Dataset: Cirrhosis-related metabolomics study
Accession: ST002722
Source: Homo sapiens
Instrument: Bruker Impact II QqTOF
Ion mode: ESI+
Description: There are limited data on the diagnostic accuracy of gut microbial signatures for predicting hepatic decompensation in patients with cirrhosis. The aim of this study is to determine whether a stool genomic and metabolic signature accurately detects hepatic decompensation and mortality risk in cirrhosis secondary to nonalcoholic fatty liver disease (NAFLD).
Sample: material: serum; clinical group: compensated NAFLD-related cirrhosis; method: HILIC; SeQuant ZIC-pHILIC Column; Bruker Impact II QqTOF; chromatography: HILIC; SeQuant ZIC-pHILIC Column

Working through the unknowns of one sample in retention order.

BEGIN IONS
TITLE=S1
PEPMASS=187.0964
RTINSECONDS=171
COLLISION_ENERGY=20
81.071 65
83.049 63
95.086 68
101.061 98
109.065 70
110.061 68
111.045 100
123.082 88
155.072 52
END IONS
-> Likely formula C9H14O4 ([M+H]+, ion C9H15O4+).
Annotated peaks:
155.072 = C8H11O3+
123.082 = C8H11O+
111.045 = C6H7O2+
109.065 = C7H9O+
101.061 = C5H9O2+
95.086 = C7H11+
83.049 = C5H7O+
81.071 = C6H9+

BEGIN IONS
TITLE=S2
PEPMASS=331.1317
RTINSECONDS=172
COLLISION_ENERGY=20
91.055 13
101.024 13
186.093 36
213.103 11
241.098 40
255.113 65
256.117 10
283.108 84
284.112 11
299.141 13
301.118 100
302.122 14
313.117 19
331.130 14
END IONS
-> Best ion formula, uncertain: C17H19N2O5+.
Annotated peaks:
331.130 = precursor
313.117 = C17H17N2O4+
301.118 = C16H17N2O4+
283.108 = C16H15N2O3+
255.113 = C15H15N2O2+
241.098 = C14H13N2O2+
213.103 = C13H13N2O+
186.093 = C12H12NO+
101.024 = C4H5O3+
91.055 = C7H7+

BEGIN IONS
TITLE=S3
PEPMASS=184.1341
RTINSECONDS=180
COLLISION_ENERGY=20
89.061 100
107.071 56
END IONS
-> Best ion formula, uncertain: C10H18NO2+. A better scan would help confirm this.

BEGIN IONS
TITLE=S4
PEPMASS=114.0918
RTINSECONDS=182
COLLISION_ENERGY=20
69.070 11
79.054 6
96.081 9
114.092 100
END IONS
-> Likely Caprolactam, OC1=NCCCCC1 (C6H11NO, [M+H]+).
Annotated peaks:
114.092 = precursor
96.081 = C6H10N+
79.054 = C6H7+
69.070 = C5H9+
Candidates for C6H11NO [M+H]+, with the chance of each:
Caprolactam, OC1=NCCCCC1 (0.70)
none of these (0.30)

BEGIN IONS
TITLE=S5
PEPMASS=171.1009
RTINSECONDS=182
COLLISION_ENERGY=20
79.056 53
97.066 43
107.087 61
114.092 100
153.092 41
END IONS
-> Likely formula C9H14O3 ([M+H]+, ion C9H15O3+). A better scan would help confirm this.
Annotated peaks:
153.092 = C9H13O2+
107.087 = C8H11+
97.066 = C6H9O+
79.056 = C6H7+

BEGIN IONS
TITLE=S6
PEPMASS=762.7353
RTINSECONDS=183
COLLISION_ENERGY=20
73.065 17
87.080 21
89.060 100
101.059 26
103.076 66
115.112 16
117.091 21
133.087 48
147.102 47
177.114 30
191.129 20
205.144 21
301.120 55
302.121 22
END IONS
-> Low-mass fragments fit 89.060 C4H9O2+. Often a marker: 89.060 (polyethylene glycol unit); isomers are possible. Formula: undetermined. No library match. The spectrum may be mixed.

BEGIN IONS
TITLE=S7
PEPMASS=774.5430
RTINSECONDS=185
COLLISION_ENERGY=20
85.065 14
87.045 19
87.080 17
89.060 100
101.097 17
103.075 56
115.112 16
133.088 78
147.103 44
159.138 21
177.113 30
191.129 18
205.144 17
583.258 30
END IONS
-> Low-mass fragments fit 89.060 C4H9O2+, 87.045 C4H7O2+. Often a marker: 89.060 (polyethylene glycol unit); isomers are possible. Formula: undetermined. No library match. The spectrum may be mixed.

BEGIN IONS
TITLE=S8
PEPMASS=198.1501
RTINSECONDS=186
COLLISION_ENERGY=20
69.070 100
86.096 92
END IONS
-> Ion formula C11H20NO2+; adduct and structure open. This ion alone may not settle the call.
Annotated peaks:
86.096 = C5H12N+
69.070 = C5H9+

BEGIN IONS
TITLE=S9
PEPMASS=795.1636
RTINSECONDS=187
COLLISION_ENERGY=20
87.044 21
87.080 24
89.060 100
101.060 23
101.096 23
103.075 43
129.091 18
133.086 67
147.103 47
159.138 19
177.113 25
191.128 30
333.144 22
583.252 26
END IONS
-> Low-mass fragments fit 89.060 C4H9O2+, 87.044 C4H7O2+. Often a marker: 89.060 (polyethylene glycol unit); isomers are possible. Formula: undetermined. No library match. The spectrum may be mixed.

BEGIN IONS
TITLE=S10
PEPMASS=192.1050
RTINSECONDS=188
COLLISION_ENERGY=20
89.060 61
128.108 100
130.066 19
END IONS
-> Best ion formula, uncertain: C8H16NO4+. What was isolated is the M+2 isotope of that ion.

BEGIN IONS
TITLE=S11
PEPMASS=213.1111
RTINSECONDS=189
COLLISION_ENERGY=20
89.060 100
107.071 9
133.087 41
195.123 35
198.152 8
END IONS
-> Best ion formula, uncertain: C11H17O4+. Possibly formed in the source.
Annotated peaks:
133.087 = C6H13O3+
107.071 = C4H11O3+
89.060 = C4H9O2+

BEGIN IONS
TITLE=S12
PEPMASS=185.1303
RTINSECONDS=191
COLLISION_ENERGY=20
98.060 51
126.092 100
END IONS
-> Likely N-[3-(2-oxopyrrolidin-1-yl)propyl]acetamide, CC(=O)NCCCN1CCCC1=O (C9H16N2O2, [M+H]+). The spectrum may be mixed.
Annotated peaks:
126.092 = C7H12NO+
98.060 = C5H8NO+
Candidates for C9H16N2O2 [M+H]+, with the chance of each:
N-[3-(2-oxopyrrolidin-1-yl)propyl]acetamide, CC(=O)NCCCN1CCCC1=O (0.83)
none of these (0.17)

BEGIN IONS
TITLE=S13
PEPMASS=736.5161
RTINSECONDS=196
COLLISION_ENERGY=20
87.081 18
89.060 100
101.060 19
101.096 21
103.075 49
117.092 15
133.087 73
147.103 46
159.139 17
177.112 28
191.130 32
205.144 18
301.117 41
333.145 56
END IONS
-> Low-mass fragments fit 89.060 C4H9O2+. Often a marker: 89.060 (polyethylene glycol unit); isomers are possible. Tentative formulas, best first: C38H75NO10P+ (100% of fragment height); C38H74NO12+ (100% of fragment height); C39H75ClNO9+ (100% of fragment height). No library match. The spectrum may be mixed.

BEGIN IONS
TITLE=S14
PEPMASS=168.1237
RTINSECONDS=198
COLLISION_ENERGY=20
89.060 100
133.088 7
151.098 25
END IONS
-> Likely Triethylene glycol, OCCOCCOCCO (C6H14O4, [M+NH4]+). Likely class: Organooxygen compounds.
Annotated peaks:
151.098 = C6H15O4+
133.088 = C6H13O3+
89.060 = C4H9O2+
Candidates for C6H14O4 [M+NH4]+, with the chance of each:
Triethylene glycol, OCCOCCOCCO (0.81)
none of these (0.19)

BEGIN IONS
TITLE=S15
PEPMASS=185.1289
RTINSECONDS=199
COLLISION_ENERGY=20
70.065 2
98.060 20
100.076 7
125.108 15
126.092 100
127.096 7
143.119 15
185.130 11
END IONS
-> Likely N-[3-(2-oxopyrrolidin-1-yl)propyl]acetamide, CC(=O)NCCCN1CCCC1=O (C9H16N2O2, [M+H]+).
Annotated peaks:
185.130 = precursor
143.119 = C7H15N2O+
126.092 = C7H12NO+
125.108 = C7H13N2+
100.076 = C5H10NO+
98.060 = C5H8NO+
Candidates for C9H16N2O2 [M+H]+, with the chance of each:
N-[3-(2-oxopyrrolidin-1-yl)propyl]acetamide, CC(=O)NCCCN1CCCC1=O (0.77)
none of these (0.23)
